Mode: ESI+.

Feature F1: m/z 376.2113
mz = 191.1065 y = 100.0 label = C12H15O2+; mz = 135.0806 y = 73.4 label = C9H11O+;
mz = 209.1172 y = 71.5 label = C12H17O3+; mz = 91.0578 y = 42.9;
mz = 93.0552 y = 33.7 label = C3H9O3+; mz = 64.9957 y = 21.4
Annotation: Tentatively Bisphenol A (2,3-dihydroxypropyl) glycidyl ether, CC(C)(c1ccc(OCC(O)CO)cc1)c1ccc(OCC2CO2)cc1 (C21H26O5, [M+NH4]+). Class: Benzene and substituted derivatives. (p = 0.57). Eluted at 140 s.
Structure candidates for C21H26O5 [M+NH4]+, most likely first: Bisphenol A (2,3-dihydroxypropyl) glycidyl ether, CC(C)(c1ccc(OCC(O)CO)cc1)c1ccc(OCC2CO2)cc1 (57%); not listed (43%)

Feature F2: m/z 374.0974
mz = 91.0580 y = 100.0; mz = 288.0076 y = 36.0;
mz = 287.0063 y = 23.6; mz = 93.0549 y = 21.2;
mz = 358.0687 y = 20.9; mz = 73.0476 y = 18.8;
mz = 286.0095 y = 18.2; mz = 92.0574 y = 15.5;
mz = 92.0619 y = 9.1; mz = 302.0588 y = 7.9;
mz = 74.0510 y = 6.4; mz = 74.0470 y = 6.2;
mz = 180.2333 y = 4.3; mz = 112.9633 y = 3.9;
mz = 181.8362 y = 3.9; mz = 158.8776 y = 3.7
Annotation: Candidate ion formulas, none certain: C15H18F2N3O4S+ (55% of fragment height). If right, neutral C15H17F2N3O4S, [M+H]+. Under C15H18F2N3O4S+: main product ions: 358.0687 C14H14F2N3O4S+, 286.0095 C10H6F2N3O3S+, 93.0549 C3H9O3+, 91.0580 C4H11S+. Eluted at 140 s.

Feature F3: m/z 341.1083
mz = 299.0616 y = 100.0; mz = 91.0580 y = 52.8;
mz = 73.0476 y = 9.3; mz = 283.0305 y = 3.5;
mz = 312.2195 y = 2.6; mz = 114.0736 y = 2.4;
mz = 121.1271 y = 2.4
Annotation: Reads as siloxane background ion. (p = 0.95). Eluted at 141 s.

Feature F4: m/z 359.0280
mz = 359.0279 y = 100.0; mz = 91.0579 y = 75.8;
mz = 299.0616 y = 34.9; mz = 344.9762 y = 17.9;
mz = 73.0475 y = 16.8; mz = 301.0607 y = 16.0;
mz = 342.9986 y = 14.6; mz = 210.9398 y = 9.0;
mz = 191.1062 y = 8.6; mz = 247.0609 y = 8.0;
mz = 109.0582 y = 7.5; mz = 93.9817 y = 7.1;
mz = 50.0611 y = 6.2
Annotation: Reads as siloxane background ion. (p = 0.95). Eluted at 141 s.

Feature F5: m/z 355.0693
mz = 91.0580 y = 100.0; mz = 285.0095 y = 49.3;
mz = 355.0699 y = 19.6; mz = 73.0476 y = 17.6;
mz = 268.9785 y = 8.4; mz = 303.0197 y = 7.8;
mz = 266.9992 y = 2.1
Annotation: Reads as siloxane background ion. (p = 0.95). Eluted at 141 s.

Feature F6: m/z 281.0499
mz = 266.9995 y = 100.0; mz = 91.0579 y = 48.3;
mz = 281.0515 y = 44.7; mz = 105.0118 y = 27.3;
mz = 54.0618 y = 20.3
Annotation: Reads as siloxane background ion. (p = 0.95). Eluted at 141 s.

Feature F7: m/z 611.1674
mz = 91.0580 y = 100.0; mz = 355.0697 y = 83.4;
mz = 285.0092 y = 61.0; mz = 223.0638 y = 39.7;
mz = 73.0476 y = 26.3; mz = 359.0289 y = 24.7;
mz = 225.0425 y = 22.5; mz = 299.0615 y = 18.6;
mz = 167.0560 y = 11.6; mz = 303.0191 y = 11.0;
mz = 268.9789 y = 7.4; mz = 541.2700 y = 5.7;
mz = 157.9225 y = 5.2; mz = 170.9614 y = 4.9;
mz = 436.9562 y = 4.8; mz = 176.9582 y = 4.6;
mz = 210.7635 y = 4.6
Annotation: Reads as siloxane background ion. (p = 0.95). Eluted at 142 s.

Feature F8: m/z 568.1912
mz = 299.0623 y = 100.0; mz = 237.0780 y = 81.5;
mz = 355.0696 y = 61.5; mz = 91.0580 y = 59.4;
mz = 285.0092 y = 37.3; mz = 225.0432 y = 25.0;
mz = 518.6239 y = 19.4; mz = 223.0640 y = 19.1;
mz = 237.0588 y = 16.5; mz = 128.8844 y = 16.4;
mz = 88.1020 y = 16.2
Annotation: Reads as siloxane background ion. (p = 0.95). Eluted at 142 s.

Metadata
Organism: Homo sapiens
Instrument: Thermo Scientific Q Exactive Orbitrap
Treatment: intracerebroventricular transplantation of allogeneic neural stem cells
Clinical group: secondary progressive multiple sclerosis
Method: lipidomics positive mode
Material: cerebrospinal fluid
Time: 1 month after transplantation
Sample: time group: FU1
Dataset: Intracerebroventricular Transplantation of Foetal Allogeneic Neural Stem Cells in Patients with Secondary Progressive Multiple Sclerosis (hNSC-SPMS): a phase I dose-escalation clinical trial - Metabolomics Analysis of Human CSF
